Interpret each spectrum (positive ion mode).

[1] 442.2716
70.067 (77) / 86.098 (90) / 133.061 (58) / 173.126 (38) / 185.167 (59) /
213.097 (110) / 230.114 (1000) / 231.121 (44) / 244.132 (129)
Ion C20H36N5O6+, likely [M+H]+ of C20H35N5O6; structure open. Confidence 0.82. Retention 1.7 min.
Peak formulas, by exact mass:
  70.067 C4H8N+
  86.098 C5H12N+
  133.061 C4H9N2O3+
  185.167 C10H21N2O+
  213.097 C8H13N4O3+
  230.114 C9H16N3O4+
  231.121 C11H19O5+
  244.132 C10H18N3O4+
Ranked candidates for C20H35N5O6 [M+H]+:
  CCC(C)C(N)C(=O)NC(C(=O)N1CCCC1C(=O)NC(CC(N)=O)C(=O)O)C(C)C (in silico), p=0.06
  CC(C)CC(N)C(=O)NC(C(=O)N1CCCC1C(=O)NC(CC(N)=O)C(=O)O)C(C)C (in silico), p=0.04
  something else, p=0.90

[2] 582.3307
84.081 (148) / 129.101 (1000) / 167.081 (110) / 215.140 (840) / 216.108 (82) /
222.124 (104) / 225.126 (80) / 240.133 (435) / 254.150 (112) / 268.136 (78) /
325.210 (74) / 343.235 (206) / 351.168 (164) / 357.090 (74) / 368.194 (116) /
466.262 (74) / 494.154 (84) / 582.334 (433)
Best ion formula, uncertain: C26H44N7O8+. A better scan would help confirm this. Confidence 0.58. Retention 1.7 min.
Peak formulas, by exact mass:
  84.081 C5H10N+
  129.101 C6H13N2O+
  167.081 C8H11N2O2+
  215.140 C10H19N2O3+
  216.108 C7H14N5O3+
  222.124 C11H16N3O2+
  225.126 C16H17O+
  254.150 C12H20N3O3+
  351.168 C16H23N4O5+
  368.194 C16H26N5O5+

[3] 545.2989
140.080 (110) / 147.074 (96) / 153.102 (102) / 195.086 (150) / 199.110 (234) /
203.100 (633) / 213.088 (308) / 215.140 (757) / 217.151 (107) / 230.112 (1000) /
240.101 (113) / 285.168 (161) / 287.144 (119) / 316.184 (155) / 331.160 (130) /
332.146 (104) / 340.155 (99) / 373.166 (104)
Ion C23H41N6O9+, likely [M+H]+ of C23H40N6O9; structure open. Class: Carboxylic acids and derivatives. A better scan would help confirm this. Confidence 0.92. Retention 1.8 min.
Peak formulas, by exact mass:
  153.102 C8H13N2O+
  215.140 C10H19N2O3+
  230.112 C9H16N3O4+
  240.101 C15H14NO2+
  332.146 C13H22N3O7+
  340.155 C20H22NO4+
Ranked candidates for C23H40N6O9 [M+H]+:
  CC(C)C(NC(=O)C1CCCN1C(=O)C(NC(=O)C(CCC(N)=O)NC(=O)C(N)C(C)O)C(C)O)C(=O)O (in silico), p=0.19
  something else, p=0.81

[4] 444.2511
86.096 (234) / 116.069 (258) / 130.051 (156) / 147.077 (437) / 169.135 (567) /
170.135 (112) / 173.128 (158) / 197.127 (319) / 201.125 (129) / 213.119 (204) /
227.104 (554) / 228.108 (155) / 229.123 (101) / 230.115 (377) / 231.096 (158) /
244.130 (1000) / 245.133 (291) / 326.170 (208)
Ion C19H34N5O7+, likely [M+H]+ of C19H33N5O7; structure open. A better scan would help confirm this. Confidence 0.80. Retention 1.8 min.
Peak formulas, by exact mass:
  86.096 C5H12N+
  130.051 C5H8NO3+
  147.077 C5H11N2O3+
  169.135 C9H17N2O+
  173.128 C8H17N2O2+
  201.125 C9H17N2O3+
  213.119 C5H17N4O5+
  229.123 C15H17O2+

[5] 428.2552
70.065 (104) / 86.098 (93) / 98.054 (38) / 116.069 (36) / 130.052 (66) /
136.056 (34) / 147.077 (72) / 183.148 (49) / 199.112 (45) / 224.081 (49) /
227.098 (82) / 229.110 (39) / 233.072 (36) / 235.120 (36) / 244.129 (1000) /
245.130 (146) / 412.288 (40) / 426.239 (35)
Ion C19H34N5O6+, likely [M+H]+ of C19H33N5O6; structure open. Class: Polypeptides. A better scan would help confirm this. Confidence 0.83. Retention 1.8 min.
Peak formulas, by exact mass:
  70.065 C4H8N+
  147.077 C5H11N2O3+
  183.148 C10H19N2O+
  199.112 C14H15O+
  224.081 C13H10N3O+
  227.098 C5H15N4O6+
  244.129 C10H18N3O4+
Ranked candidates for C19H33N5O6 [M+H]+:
  CCC(C)C(NC(=O)C(C)N)C(=O)N1CCCC1C(=O)NC(CCC(N)=O)C(=O)O (in silico), p=0.11
  CC(C)CC(NC(=O)C(C)N)C(=O)N1CCCC1C(=O)NC(CCC(N)=O)C(=O)O (in silico), p=0.07
  something else, p=0.82

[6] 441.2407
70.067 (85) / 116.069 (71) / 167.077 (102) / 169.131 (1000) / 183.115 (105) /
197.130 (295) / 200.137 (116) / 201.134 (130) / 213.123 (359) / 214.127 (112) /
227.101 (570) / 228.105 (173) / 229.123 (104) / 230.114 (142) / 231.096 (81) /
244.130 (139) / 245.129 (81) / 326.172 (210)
Best ion formula, uncertain: C20H33N4O7+. A better scan would help confirm this. Confidence 0.72. Retention 1.8 min.
Peak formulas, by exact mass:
  183.115 C14H15+
  197.130 C10H17N2O2+
  200.137 C9H18N3O2+
  201.134 C8H17N4O2+
  213.123 C10H17N2O3+
  227.101 C10H15N2O4+
  229.123 C15H17O2+
  230.114 C9H16N3O4+
  244.130 C10H18N3O4+
  245.129 C14H17N2O2+
  326.172 C15H24N3O5+

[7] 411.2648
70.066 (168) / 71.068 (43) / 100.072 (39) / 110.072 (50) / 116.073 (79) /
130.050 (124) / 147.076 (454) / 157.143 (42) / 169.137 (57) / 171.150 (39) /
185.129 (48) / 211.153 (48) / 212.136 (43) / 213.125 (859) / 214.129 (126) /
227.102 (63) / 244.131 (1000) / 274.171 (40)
Ion C20H35N4O5+, likely [M+H]+ of C20H34N4O5; structure open. A better scan would help confirm this. Confidence 0.74. Retention 1.9 min.
Peak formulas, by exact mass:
  70.066 C4H8N+
  110.072 C5H8N3+
  130.050 C5H8NO3+
  147.076 C5H11N2O3+
  157.143 C7H17N4+
  185.129 C9H17N2O2+
  211.153 C10H19N4O+
  227.102 C10H15N2O4+
  244.131 C10H18N3O4+
Ranked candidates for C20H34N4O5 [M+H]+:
  CC(C)C(N)C(=O)NC(C(=O)N1CCCC1C(=O)N1CCCC1C(=O)O)C(C)C, p=0.35
  CC(C)C(N)C(=O)N1CCCC1C(=O)OC(=O)C1CCCN1C(=O)C(N)C(C)C, p=0.05
  something else, p=0.60

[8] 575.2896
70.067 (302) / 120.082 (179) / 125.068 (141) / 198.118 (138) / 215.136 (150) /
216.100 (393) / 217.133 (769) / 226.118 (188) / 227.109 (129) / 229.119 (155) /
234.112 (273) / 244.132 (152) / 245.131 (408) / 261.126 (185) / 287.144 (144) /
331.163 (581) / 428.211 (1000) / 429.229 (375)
[M+H]+ of C27H38N6O8; a weak lead is NC(=O)CCC(NC(=O)C1CCCN1C(=O)C1CCCN1C(=O)C(N)Cc1ccccc1)C(=O)NC(CO)C(=O)O or something close to it. A better scan would help confirm this. Confidence 0.64. Retention 1.9 min.
Peak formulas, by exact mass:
  70.067 C4H8N+
  120.082 C8H10N+
  217.133 C13H17N2O+
  226.118 C10H16N3O3+
  234.112 C13H16NO3+
Ranked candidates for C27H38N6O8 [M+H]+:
  NC(=O)CCC(NC(=O)C1CCCN1C(=O)C1CCCN1C(=O)C(N)Cc1ccccc1)C(=O)NC(CO)C(=O)O, p=0.64
  something else, p=0.36

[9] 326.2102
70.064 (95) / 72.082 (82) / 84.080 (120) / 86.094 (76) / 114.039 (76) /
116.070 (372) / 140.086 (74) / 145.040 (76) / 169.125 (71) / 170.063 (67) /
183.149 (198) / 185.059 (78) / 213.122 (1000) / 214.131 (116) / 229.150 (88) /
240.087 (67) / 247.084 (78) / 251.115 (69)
Best ion formula, uncertain: C16H28N3O4+. Confidence 0.57. Retention 2.0 min.
Peak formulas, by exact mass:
  70.064 C4H8N+
  72.082 C4H10N+
  84.080 C5H10N+
  116.070 C5H10NO2+
  145.040 C8H5N2O+
  183.149 C10H19N2O+
  213.122 C10H17N2O3+
Ranked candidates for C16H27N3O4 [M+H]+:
  Ile-Pro-Pro, CCC(C)C(N)C(=O)N1CCCC1C(=O)N1CCCC1C(=O)O, p=0.37
  Leu-Pro-Pro, CC(C)CC(N)C(=O)N1CCCC1C(=O)N1CCCC1C(=O)O, p=0.13
  something else, p=0.50

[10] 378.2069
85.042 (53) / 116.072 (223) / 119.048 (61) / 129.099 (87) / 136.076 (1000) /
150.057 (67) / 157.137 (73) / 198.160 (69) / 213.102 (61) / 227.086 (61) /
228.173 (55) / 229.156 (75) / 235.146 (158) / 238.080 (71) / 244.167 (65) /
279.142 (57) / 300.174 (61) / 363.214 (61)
Best ion formula, uncertain: C19H28N3O5+. A better scan would help confirm this. Confidence 0.73. Retention 2.0 min.
Peak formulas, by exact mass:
  116.072 C5H10NO2+
  136.076 C8H10NO+
  198.160 C10H20N3O+
  213.102 C13H13N2O+
  238.080 C10H12N3O4+
Ranked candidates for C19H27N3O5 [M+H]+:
  Val-Tyr-Pro, CC(C)C(N)C(=O)NC(Cc1ccc(O)cc1)C(=O)N1CCCC1C(=O)O, p=0.19
  Tyr-Val-Pro, CC(C)C(NC(=O)C(N)Cc1ccc(O)cc1)C(=O)N1CCCC1C(=O)O, p=0.17
  something else, p=0.64

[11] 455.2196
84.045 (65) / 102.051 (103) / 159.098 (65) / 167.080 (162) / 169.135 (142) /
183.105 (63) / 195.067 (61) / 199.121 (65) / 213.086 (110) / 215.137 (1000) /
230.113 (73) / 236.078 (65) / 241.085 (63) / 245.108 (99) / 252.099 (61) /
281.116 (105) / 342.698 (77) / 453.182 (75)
Best ion formula, uncertain: C20H31N4O8+. A better scan would help confirm this. Confidence 0.73. Retention 2.0 min.
Peak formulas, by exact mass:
  84.045 C4H6NO+
  167.080 C8H11N2O2+
  169.135 C9H17N2O+
  213.086 C9H13N2O4+
  215.137 C10H19N2O3+
  230.113 C9H16N3O4+
  236.078 C8H14NO7+
  241.085 C15H13O3+
  252.099 C11H14N3O4+
Ranked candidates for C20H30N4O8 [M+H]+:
  CC(C)C(NC(=O)C1CCCN1C(=O)C(CCC(=O)O)NC(=O)C1CCC(=O)N1)C(=O)O (in silico), p=0.14
  something else, p=0.86

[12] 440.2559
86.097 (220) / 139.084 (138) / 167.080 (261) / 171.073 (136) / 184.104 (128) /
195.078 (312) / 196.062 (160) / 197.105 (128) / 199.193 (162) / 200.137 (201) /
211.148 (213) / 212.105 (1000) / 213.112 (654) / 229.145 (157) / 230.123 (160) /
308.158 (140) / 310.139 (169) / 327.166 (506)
Best ion formula, uncertain: C20H34N5O6+. A better scan would help confirm this. Confidence 0.74. Retention 2.0 min.
Peak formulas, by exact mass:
  86.097 C5H12N+
  200.137 C9H18N3O2+
  211.148 C16H19+
  230.123 C8H16N5O3+
  310.139 C14H20N3O5+
  327.166 C14H23N4O5+

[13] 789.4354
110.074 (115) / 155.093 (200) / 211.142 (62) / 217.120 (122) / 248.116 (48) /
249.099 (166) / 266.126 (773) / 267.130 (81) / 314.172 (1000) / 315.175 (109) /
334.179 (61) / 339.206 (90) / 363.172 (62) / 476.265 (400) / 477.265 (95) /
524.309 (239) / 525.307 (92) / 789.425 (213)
Ion C36H57N10O10+, likely [M+H]+ of C36H56N10O10; structure open. Class: Polypeptides. Confidence 0.81. Retention 2.1 min.
Peak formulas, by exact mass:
  155.093 C6H11N4O+
  789.425 precursor
Ranked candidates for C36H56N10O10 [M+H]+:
  CCC(C)C(NC(=O)C1CCCN1C(=O)C(CCC(N)=O)NC(=O)C(N)Cc1cnc[nH]1)C(=O)N1CCCC1C(=O)N1CCCC1C(=O)NC(C(=O)O)C(C)O (in silico), p=0.08
  CC(C)CC(NC(=O)C1CCCN1C(=O)C(CCC(N)=O)NC(=O)C(N)Cc1cnc[nH]1)C(=O)N1CCCC1C(=O)N1CCCC1C(=O)NC(C(=O)O)C(C)O (in silico), p=0.06
  something else, p=0.86

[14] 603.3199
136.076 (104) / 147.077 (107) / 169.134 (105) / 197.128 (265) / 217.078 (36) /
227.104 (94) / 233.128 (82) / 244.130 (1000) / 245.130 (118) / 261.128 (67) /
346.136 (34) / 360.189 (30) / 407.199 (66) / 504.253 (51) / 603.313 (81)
[M+H]+ of C29H42N6O8; probably CC(C)C(N)C(=O)N1CCCC1C(=O)NC(Cc1ccc(O)cc1)C(=O)N1CCCC1C(=O)NC(CCC(N)=O)C(=O)O or a near isomer. Confidence 0.76. Retention 2.1 min.
Peak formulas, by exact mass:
  136.076 C8H10NO+
  147.077 C5H11N2O3+
  169.134 C9H17N2O+
  197.128 C10H17N2O2+
  233.128 C13H17N2O2+
  603.313 precursor
Ranked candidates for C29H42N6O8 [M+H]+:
  CC(C)C(N)C(=O)N1CCCC1C(=O)NC(Cc1ccc(O)cc1)C(=O)N1CCCC1C(=O)NC(CCC(N)=O)C(=O)O, p=0.76
  something else, p=0.24

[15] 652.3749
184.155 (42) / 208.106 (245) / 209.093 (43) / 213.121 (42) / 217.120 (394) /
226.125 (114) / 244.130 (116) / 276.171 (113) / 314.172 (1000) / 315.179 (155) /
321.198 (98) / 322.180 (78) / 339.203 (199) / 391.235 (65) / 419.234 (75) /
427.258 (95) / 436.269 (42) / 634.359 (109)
Ion C30H50N7O9+, likely [M+H]+ of C30H49N7O9; structure open. A better scan would help confirm this. Confidence 0.83. Retention 2.1 min.
Peak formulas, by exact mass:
  184.155 C8H18N5+
  209.093 C10H13N2O3+
  276.171 C15H22N3O2+
  321.198 C21H25N2O+
  634.359 C30H48N7O8+ loss of H2O
Ranked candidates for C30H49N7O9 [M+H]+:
  CC(C)CC(NC(=O)C1CCCN1C(=O)C(N)CCC(N)=O)C(=O)N1CCCC1C(=O)N1CCCC1C(=O)NC(C(=O)O)C(C)O (in silico), p=0.11
  something else, p=0.89

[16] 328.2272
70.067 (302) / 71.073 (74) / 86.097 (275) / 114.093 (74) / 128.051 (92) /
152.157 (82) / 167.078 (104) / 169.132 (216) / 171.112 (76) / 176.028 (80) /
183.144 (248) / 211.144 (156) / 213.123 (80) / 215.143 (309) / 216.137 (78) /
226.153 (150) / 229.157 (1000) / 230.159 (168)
Ion C16H30N3O4+, likely [M+H]+ of C16H29N3O4; structure open. A better scan would help confirm this. Confidence 0.80. Retention 2.1 min.
Peak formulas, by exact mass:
  70.067 C4H8N+
  86.097 C5H12N+
  169.132 C9H17N2O+
  171.112 C8H15N2O2+
  211.144 C11H19N2O2+
  213.123 C10H17N2O3+
  215.143 C15H19O+
  216.137 C14H18NO+
  226.153 C11H20N3O2+
Ranked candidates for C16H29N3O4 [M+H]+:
  Ile-Pro-Val, CCC(C)C(N)C(=O)N1CCCC1C(=O)NC(C(=O)O)C(C)C, p=0.12
  Leu-Pro-Val, CC(C)CC(N)C(=O)N1CCCC1C(=O)NC(C(=O)O)C(C)C, p=0.05
  Diprotin B, CC(C)CC(NC(=O)C1CCCN1C(=O)C(N)C(C)C)C(=O)O, p=0.03
  something else, p=0.80

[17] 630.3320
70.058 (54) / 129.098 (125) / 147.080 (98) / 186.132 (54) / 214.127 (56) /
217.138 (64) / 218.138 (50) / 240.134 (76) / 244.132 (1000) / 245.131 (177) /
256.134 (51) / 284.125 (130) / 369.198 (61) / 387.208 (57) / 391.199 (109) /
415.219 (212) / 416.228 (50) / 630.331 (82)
Ion C30H44N7O8+, likely [M+H]+ of C30H43N7O8; structure open. Class: Polypeptides. A better scan would help confirm this. Confidence 0.82. Retention 2.2 min.
Peak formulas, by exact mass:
  147.080 C10H11O+
  217.138 C7H17N6O2+
  240.134 C11H18N3O3+
  387.208 C25H27N2O2+
  630.331 precursor
Ranked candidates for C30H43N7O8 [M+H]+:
  NCCCCC(NC(=O)C1CCC(=O)N1)C(=O)NC(Cc1ccccc1)C(=O)N1CCCC1C(=O)NC(CCC(N)=O)C(=O)O (in silico), p=0.18
  something else, p=0.82

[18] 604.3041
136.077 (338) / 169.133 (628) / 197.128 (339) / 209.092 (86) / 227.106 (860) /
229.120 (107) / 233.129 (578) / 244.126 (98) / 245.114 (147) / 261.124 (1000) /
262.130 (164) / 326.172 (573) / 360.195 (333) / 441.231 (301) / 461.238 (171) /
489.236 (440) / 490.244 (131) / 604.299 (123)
Best ion formula, uncertain: C29H42N5O9+. A better scan would help confirm this. Confidence 0.69. Retention 2.2 min.
Peak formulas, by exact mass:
  136.077 C8H10NO+
  169.133 C9H17N2O+
  197.128 C10H17N2O2+
  209.092 C10H13N2O3+
  227.106 C15H15O2+
  233.129 C13H17N2O2+
  244.126 C5H18N5O6+
  245.114 C10H17N2O5+
  489.236 C24H33N4O7+
  604.299 precursor
Ranked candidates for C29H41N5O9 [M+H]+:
  beta-casochemotide-1, CC(C)C(NC(=O)C1CCCN1C(=O)C(N)Cc1ccc(O)cc1)C(=O)NC(CCC(=O)O)C(=O)N1CCCC1C(=O)O, p=0.24
  something else, p=0.76

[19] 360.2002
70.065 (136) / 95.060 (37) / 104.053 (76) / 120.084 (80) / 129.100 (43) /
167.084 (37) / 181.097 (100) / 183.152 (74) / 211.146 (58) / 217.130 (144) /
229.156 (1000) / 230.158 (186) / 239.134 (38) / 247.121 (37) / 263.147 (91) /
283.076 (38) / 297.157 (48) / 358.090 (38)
Best ion formula, uncertain: C16H30N3O4S+. A better scan would help confirm this. Confidence 0.62. Retention 2.3 min.
Peak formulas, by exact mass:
  70.065 C4H8N+
  104.053 C4H10NS+
  120.084 C5H14NS+
  181.097 C9H13N2O2+
  211.146 C11H19N2O2+
  229.156 C11H21N2O3+
Ranked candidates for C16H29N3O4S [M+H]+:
  Met-Pro-Ile, CCC(C)C(NC(=O)C1CCCN1C(=O)C(N)CCSC)C(=O)O, p=0.21
  Met-Pro-Leu, CSCCC(N)C(=O)N1CCCC1C(=O)NC(CC(C)C)C(=O)O, p=0.05
  CSCCC(N)C(=O)N1CCC(C(=O)NC(C(=O)O)C(C)C)CC1, p=0.03
  something else, p=0.71

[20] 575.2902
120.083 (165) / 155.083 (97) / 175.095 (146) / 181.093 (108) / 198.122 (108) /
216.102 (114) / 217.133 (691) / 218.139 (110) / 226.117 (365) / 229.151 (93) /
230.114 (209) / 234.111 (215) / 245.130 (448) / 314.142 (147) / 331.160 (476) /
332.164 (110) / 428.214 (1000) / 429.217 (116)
Best ion formula, uncertain: C27H39N6O8+. A better scan would help confirm this. Confidence 0.67. Retention 2.3 min.
Peak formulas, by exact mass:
  155.083 C7H11N2O2+
  181.093 C4H13N4O4+
  216.102 C13H14NO2+
  217.133 C13H17N2O+
  230.114 C9H16N3O4+
Ranked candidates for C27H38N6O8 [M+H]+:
  NC(=O)CCC(NC(=O)C1CCCN1C(=O)C1CCCN1C(=O)C(N)Cc1ccccc1)C(=O)NC(CO)C(=O)O, p=0.48
  something else, p=0.52

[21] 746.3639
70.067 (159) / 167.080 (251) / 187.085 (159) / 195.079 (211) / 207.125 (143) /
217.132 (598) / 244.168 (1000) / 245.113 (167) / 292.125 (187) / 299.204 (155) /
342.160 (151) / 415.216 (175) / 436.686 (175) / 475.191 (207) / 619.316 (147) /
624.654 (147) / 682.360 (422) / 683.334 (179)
Best ion formula, uncertain: C35H52N7O9S+. A better scan would help confirm this. Confidence 0.71. Retention 2.3 min.
Peak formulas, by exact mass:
  70.067 C4H8N+
  167.080 C8H11N2O2+
Ranked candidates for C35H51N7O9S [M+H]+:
  CS(=O)CCC(NC(=O)C1CCC(=O)N1)C(=O)N1CCCC1C(=O)NC(Cc1ccccc1)C(=O)N1CCCC1C(=O)NC(CCCCN)C(=O)O (in silico), p=0.12
  something else, p=0.88

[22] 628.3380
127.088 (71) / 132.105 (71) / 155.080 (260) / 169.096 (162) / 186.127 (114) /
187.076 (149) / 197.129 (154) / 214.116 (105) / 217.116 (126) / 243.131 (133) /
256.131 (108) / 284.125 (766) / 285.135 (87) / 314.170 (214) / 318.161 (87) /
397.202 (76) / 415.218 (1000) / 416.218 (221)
Ion C27H46N7O10+, likely [M+H]+ of C27H45N7O10; structure open. A better scan would help confirm this. Confidence 0.90. Retention 2.3 min.
Peak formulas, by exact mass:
  127.088 C6H11N2O+
  169.096 C8H13N2O2+
  186.127 C13H16N+
  187.076 C12H11O2+
  197.129 C10H17N2O2+

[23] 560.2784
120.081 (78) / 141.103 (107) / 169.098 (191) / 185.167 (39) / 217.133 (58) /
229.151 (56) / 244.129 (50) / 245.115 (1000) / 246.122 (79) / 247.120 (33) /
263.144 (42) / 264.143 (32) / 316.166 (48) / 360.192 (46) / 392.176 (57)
[M+H]+ of C27H37N5O8; probably CC(N)C(=O)N1CCCC1C(=O)NC(Cc1ccccc1)C(=O)N1CCCC1C(=O)NC(CCC(=O)O)C(=O)O or a near isomer. Confidence 0.75. Retention 2.4 min.
Peak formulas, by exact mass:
  120.081 C8H10N+
  141.103 C7H13N2O+
  169.098 C8H13N2O2+
  217.133 C13H17N2O+
  244.129 C10H18N3O4+
  263.144 C19H19O+
  392.176 C14H26N5O8+
Ranked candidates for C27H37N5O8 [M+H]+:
  CC(N)C(=O)N1CCCC1C(=O)NC(Cc1ccccc1)C(=O)N1CCCC1C(=O)NC(CCC(=O)O)C(=O)O, p=0.75
  something else, p=0.25

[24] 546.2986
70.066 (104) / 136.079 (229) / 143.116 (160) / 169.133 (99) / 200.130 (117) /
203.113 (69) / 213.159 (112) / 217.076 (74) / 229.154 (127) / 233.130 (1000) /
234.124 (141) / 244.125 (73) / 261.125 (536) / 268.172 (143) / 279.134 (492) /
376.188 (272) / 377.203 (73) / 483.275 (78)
Ion C27H40N5O7+, likely [M+H]+ of C27H39N5O7; structure open. A better scan would help confirm this. Confidence 0.77. Retention 2.4 min.
Peak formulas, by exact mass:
  70.066 C4H8N+
  169.133 C9H17N2O+
  203.113 C7H15N4O3+
  213.159 C11H21N2O2+
  229.154 C11H21N2O3+
  234.124 C12H16N3O2+
  244.125 C5H18N5O6+
  268.172 C18H22NO+
  279.134 C14H19N2O4+
Ranked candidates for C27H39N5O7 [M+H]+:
  CC(N)C(=O)NC(C(=O)N1CCCC1C(=O)NC(Cc1ccc(O)cc1)C(=O)N1CCCC1C(=O)O)C(C)C, p=0.23
  something else, p=0.77

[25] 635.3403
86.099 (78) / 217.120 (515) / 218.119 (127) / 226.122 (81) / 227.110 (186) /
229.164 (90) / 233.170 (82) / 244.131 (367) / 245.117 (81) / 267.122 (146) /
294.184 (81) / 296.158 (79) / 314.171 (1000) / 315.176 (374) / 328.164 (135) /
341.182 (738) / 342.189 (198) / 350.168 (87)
Best ion formula, uncertain: C30H47N6O9+. A better scan would help confirm this. Confidence 0.74. Retention 2.4 min.
Peak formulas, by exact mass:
  218.119 C13H16NO2+
  226.122 C15H16NO+
  229.164 C10H21N4O2+
  233.170 C8H21N6O2+
  314.171 C14H24N3O5+

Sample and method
Sample origin: Pseudomonas aeruginosa
Acquired on: microTOF LC
Sample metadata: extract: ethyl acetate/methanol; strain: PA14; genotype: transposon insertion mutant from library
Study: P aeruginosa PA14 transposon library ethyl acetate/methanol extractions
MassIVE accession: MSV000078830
